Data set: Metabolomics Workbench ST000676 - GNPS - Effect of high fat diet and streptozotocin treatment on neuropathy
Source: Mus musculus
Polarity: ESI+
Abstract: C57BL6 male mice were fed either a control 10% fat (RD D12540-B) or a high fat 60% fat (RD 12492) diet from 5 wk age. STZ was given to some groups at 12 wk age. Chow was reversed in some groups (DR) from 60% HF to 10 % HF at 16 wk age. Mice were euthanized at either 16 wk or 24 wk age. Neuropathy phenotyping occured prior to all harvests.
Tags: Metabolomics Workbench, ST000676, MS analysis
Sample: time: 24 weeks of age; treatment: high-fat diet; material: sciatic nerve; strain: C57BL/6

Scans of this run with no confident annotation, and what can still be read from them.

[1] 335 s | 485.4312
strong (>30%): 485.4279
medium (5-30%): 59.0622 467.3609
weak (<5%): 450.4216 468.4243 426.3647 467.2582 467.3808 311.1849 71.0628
Composition C28H57N2O4+; not identified further. Another ion of the same compound would help confirm this.

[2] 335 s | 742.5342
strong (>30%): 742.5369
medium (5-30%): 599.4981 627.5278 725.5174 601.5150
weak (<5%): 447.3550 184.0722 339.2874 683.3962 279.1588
Tentative composition C41H77NO8P+. This scan alone may not settle the call.
Annotated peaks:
184.0722 C5H15NO4P+
279.1588 C16H23O4+
339.2874 C21H39O3+
599.4981 C39H67O4+
601.5150 C39H69O4+
742.5369 C41H77NO8P+ precursor

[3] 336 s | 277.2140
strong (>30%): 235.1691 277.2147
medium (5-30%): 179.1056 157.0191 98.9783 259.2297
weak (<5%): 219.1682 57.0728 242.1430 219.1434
Tentative composition C18H29O2+. This scan alone may not settle the call.
Annotated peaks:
179.1056 C11H15O2+ loss of C7H14
235.1691 C15H23O2+ loss of C3H6
277.2147 C18H29O2+ precursor

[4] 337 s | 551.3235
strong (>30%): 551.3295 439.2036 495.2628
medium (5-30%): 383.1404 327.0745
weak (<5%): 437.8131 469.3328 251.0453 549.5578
Tentative composition C34H48O4P+. This scan alone may not settle the call.
Chance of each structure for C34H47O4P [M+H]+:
bis(2,4-ditert-butylphenyl) phenyl phosphate, CC(C)(C)c1ccc(OP(=O)(Oc2ccccc2)Oc2ccc(C(C)(C)C)cc2C(C)(C)C)c(C(C)(C)C)c1: 34%
something else: 66%
Annotated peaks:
383.1404 C22H24O4P+
439.2036 C26H32O4P+
495.2628 C30H40O4P+ loss of C4H8
551.3295 C34H48O4P+ precursor

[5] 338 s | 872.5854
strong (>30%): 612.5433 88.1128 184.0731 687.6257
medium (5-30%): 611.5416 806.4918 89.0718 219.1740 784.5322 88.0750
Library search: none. No formula scored well. Fragments with one fitting formula: 89.0718 C3H9N2O+, 88.1128 C5H14N+, 88.0750 C4H10NO+.

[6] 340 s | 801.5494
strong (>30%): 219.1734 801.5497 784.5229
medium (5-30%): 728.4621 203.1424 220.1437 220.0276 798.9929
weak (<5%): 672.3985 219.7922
Tentatively Irganox 3114, CC(C)(C)c1cc(Cn2c(=O)n(Cc3cc(C(C)(C)C)c(O)c(C(C)(C)C)c3)c(=O)n(Cc3cc(C(C)(C)C)c(O)c(C(C)(C)C)c3)c2=O)cc(C(C)(C)C)c1O (C48H69N3O6, [M+NH4]+). Likely class: Benzene and substituted derivatives.
Chance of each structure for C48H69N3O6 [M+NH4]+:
Irganox 3114, CC(C)(C)c1cc(Cn2c(=O)n(Cc3cc(C(C)(C)C)c(O)c(C(C)(C)C)c3)c(=O)n(Cc3cc(C(C)(C)C)c(O)c(C(C)(C)C)c3)c2=O)cc(C(C)(C)C)c1O: 66%
something else: 34%
Annotated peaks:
203.1424 C14H19O+
219.1734 C15H23O+
220.1437 C12H18N3O+
672.3985 C40H54N3O6+
728.4621 C44H62N3O6+ loss of C4H11N
784.5229 C48H70N3O6+ loss of NH3
801.5497 C48H73N4O6+ precursor

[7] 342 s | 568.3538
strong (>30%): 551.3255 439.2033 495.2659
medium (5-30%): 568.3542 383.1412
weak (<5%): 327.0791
Likely formula C34H47O4P ([M+NH4]+, ion C34H51NO4P+).
Chance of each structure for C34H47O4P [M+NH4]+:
bis(2,4-ditert-butylphenyl) phenyl phosphate, CC(C)(C)c1ccc(OP(=O)(Oc2ccccc2)Oc2ccc(C(C)(C)C)cc2C(C)(C)C)c(C(C)(C)C)c1: 22%
CC(C)(C)c1ccc(OP(=O)(Oc2ccc(C(C)(C)C)cc2)Oc2ccc(C(C)(C)C)cc2C(C)(C)C)cc1 (in silico): 12%
something else: 66%
Annotated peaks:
327.0791 C18H16O4P+
383.1412 C22H24O4P+
439.2033 C26H32O4P+
495.2659 C30H40O4P+ loss of C4H11N
551.3255 C34H48O4P+ loss of NH3
568.3542 C34H51NO4P+ precursor

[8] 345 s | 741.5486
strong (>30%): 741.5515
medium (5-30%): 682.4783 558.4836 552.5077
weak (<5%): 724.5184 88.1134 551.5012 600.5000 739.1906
Likely formula C39H79N2O7P ([M+Na]+, ion C39H79N2NaO7P+). This scan alone may not settle the call.
Annotated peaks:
682.4783 C36H70NNaO7P+ loss of C3H9N
724.5184 C39H76NNaO7P+ loss of NH3
741.5515 C39H79N2NaO7P+ precursor

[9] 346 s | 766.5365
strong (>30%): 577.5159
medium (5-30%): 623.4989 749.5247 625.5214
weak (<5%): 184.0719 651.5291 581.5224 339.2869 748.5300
Tentative composition C43H77NO8P+.
Annotated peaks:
577.5159 C37H69O4+
625.5214 C41H69O4+

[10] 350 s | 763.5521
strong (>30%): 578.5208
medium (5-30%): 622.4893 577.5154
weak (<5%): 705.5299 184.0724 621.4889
Likely formula C40H76NO9P ([M+NH4]+, ion C40H80N2O9P+).
Chance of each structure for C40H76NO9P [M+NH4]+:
CCCCCCCCC=CCCCCCCCC(=O)OC(COC(=O)CCCCCCCCCCCCCCC)COP(=O)(O)OCC(N)C=O: 11%
something else: 89%

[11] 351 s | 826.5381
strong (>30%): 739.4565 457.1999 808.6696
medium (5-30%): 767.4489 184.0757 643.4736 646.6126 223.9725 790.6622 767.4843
Tentative composition C46H78NNaO8P+. This scan alone may not settle the call.
Annotated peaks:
184.0757 C12H10NO+
457.1999 C22H34O8P+
643.4736 C43H63O4+
739.4565 C41H67NNaO7P+•

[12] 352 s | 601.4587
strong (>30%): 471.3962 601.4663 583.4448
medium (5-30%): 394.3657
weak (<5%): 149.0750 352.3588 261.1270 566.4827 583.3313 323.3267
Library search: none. Formula candidates: C36H61N2O5+ (score 0.79, explains 78%). If right, neutral C36H60N2O5, [M+H]+. Under C36H61N2O5+: assigned ions: 583.4448 C36H59N2O4+, 394.3657 C25H48NO2+. Precursor loses H2O to 583.4448.

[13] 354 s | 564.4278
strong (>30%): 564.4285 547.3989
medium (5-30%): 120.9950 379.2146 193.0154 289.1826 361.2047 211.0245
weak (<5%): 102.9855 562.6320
Tentatively Propanoic acid, 3,3'-sulfonylbis-, didodecyl ester, CCCCCCCCCCCCOC(=O)CCS(=O)(=O)CCC(=O)OCCCCCCCCCCCC or a related isomer (C30H58O6S, [M+NH4]+).
Chance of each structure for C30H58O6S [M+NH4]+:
Propanoic acid, 3,3'-sulfonylbis-, didodecyl ester, CCCCCCCCCCCCOC(=O)CCS(=O)(=O)CCC(=O)OCCCCCCCCCCCC: 61%
something else: 39%
Annotated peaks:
120.9950 C3H5O3S+
193.0154 C6H9O5S+
289.1826 C15H29O3S+
379.2146 C18H35O6S+
547.3989 C30H59O6S+ loss of NH3
564.4285 C30H62NO6S+ precursor

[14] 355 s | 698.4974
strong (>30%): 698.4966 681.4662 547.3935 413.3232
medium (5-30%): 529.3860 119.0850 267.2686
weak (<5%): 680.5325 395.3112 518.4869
Tentative composition C42H68NO7+.
Chance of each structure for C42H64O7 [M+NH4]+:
CCCCCCCCCCCCCCCCCC(=O)OCC(O)C1OC(c2ccc(C)c(C)c2)OC2COC(c3ccc(C)c(C)c3)OC21: 23%
something else: 77%
Annotated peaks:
119.0850 C9H11+
267.2686 C18H35O+
413.3232 C24H45O5+
529.3860 C33H53O5+
681.4662 C42H65O7+ loss of NH3
698.4966 C42H68NO7+ precursor

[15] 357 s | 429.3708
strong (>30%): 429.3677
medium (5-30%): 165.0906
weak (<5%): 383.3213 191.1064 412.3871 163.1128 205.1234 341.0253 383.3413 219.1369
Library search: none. Formula candidates: C29H49O2+ (score 0.16, explains 36%).

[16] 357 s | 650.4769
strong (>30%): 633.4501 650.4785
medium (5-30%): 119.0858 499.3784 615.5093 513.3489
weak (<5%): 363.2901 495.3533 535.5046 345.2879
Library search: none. No formula scored well. Precursor loses NH3 to 633.4501. Fragments with one fitting formula: 119.0858 C9H11+.

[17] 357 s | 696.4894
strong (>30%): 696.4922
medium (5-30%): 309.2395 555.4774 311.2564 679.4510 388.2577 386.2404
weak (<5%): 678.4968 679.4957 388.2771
Probably PE O-34:5, C39H70NO7P, as [M+H]+.
Annotated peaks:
309.2395 C19H33O3+
311.2564 C19H35O3+
388.2577 C20H39NO4P+
555.4774 C37H63O3+
679.4957 C39H70NO6P+•
696.4922 C39H71NO7P+ precursor

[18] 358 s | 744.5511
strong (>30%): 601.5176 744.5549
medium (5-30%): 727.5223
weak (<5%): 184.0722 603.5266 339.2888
Tentative composition C41H79NO8P+. Likely class: Glycerophospholipids.
Annotated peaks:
601.5176 C39H69O4+
727.5223 C41H76O8P+ loss of NH3
744.5549 C41H79NO8P+ precursor

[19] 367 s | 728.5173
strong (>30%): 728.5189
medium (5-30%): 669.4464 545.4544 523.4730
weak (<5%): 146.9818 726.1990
Likely formula C38H76NO8P ([M+Na]+, ion C38H76NNaO8P+). Likely class: Glycerophospholipids.
Annotated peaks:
146.9818 C2H5NaO4P+
669.4464 C35H67NaO8P+ loss of C3H9N
728.5189 C38H76NNaO8P+ precursor

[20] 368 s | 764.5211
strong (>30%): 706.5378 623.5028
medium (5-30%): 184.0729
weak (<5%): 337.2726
Tentative composition C43H75NO8P+.

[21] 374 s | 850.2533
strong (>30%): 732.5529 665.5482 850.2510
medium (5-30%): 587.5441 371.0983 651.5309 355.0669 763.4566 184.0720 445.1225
Reads as siloxane background ion. This scan alone may not settle the call.

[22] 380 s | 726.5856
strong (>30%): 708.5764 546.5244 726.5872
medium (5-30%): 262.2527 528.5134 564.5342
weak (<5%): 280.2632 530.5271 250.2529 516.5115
A weak lead: HexCer 36:2;O2, C42H79NO8, [M+H]+.
Annotated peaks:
262.2527 C18H32N+
528.5134 C36H66NO+
546.5244 C36H68NO2+
564.5342 C36H70NO3+
708.5764 C42H78NO7+ loss of H2O
726.5872 C42H80NO8+ precursor

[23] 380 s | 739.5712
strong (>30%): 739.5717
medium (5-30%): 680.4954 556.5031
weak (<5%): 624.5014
Probably SM 35:1;O2, C40H81N2O6P, as [M+Na]+.
Annotated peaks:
556.5031 C35H67NNaO2+
680.4954 C37H72NNaO6P+ loss of C3H9N
739.5717 C40H81N2NaO6P+ precursor

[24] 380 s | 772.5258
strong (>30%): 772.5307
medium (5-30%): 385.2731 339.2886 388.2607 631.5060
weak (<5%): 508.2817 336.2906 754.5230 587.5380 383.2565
Probably PE O-40:9, C45H74NO7P, as [M+H]+.
Annotated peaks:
336.2906 C21H38NO2+
339.2886 C21H39O3+
385.2731 C25H37O3+
508.2817 C27H43NO6P+
587.5380 C39H71O3+
631.5060 C43H67O3+
772.5307 C45H75NO7P+ precursor

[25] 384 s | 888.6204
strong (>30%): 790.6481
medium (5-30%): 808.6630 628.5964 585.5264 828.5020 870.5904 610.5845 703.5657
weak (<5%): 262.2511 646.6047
A weak lead: SHexCer 42:3;O2, C48H89NO11S, [M+H]+.
Annotated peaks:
262.2511 C18H32N+
790.6481 C48H88NO7+ loss of H2O4S
808.6630 C48H90NO8+ loss of SO3

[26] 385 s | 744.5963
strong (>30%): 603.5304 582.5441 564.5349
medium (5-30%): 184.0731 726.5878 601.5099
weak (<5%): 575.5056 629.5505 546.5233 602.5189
Tentative composition C42H82NO9+. This scan alone may not settle the call.
Annotated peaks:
184.0731 C9H12O4+•
564.5349 C36H70NO3+
582.5441 C36H72NO4+
603.5304 C39H71O4+
726.5878 C42H80NO8+ loss of H2O

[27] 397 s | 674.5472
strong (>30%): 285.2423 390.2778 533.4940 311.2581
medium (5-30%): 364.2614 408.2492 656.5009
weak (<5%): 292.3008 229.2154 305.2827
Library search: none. Formula candidates: C38H77NO6P+ (score 0.68, explains 92%). Under C38H77NO6P+: peaks explained: 533.4940 C35H65O3+, 408.2492 C19H39NO6P+, 390.2778 C20H41NO4P+, 311.2581 C19H35O3+, 285.2423 C17H33O3+.

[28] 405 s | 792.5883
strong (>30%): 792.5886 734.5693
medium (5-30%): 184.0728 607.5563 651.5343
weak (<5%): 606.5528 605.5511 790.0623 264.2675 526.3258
Tentative composition C46H83NO7P+.

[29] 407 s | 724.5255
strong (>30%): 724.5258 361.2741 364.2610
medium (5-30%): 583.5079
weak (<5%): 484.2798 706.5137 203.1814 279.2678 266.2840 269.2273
A weak lead: PE O-36:5, C41H74NO7P, [M+H]+.
Annotated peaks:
266.2840 C18H36N+
279.2678 C19H35O+
361.2741 C23H37O3+
484.2798 C25H43NO6P+
583.5079 C39H67O3+
706.5137 C41H73NO6P+ loss of H2O
724.5258 C41H75NO7P+ precursor

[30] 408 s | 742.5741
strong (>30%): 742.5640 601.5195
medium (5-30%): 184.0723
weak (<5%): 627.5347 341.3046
A weak lead: PC O-34:3, C42H80NO7P, [M+H]+. This scan alone may not settle the call.
Annotated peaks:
184.0723 C5H15NO4P+
601.5195 C39H69O4+
627.5347 C41H71O4+
742.5640 C42H81NO7P+ precursor
